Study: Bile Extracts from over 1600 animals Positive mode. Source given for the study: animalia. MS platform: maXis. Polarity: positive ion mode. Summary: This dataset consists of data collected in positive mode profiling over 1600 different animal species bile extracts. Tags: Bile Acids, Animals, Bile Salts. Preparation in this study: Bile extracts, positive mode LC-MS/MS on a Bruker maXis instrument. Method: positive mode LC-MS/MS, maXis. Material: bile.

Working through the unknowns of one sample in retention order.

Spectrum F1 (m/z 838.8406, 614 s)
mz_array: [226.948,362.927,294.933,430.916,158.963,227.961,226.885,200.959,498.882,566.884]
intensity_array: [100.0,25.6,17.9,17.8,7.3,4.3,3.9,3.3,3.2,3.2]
Reads as salt cluster ion (C12H8O20F6Na11+).

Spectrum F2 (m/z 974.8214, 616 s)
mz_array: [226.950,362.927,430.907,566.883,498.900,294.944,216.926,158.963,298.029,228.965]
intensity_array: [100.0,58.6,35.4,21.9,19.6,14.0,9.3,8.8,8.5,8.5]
Ion formula probably C63H108NO6+. A better scan would help confirm this. Much of the strong signal is not assigned to this ion.

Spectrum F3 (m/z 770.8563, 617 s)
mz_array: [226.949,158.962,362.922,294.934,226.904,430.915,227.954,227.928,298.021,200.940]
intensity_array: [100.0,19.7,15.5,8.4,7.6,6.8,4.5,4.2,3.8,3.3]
Reads as salt cluster ion (C11H7O18F6Na10+).

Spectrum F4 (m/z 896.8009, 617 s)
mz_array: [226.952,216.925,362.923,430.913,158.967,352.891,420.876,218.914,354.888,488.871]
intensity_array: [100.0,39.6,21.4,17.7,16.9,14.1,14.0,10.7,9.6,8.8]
Reads as salt cluster ion (C11H13N2O26Na10K2+).

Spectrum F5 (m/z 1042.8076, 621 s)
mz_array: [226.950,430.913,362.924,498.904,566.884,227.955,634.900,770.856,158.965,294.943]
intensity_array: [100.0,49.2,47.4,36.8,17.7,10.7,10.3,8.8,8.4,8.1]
Reads as salt cluster ion (C15H13O28F3Na15+).

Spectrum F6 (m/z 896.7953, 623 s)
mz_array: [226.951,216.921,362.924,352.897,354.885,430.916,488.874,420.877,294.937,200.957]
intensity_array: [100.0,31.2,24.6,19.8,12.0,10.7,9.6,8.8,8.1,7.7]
Reads as salt cluster ion (C11H13N2O26Na10K2+).

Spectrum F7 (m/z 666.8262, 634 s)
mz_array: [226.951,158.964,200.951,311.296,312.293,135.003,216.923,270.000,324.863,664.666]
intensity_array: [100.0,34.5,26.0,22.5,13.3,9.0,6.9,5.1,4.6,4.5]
Likely inorganic or metal-containing ion.

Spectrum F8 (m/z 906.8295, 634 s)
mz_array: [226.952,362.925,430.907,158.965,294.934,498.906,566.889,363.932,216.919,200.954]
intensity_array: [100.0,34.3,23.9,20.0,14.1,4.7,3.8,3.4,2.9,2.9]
Reads as salt cluster ion (C13H13O26Na14+).
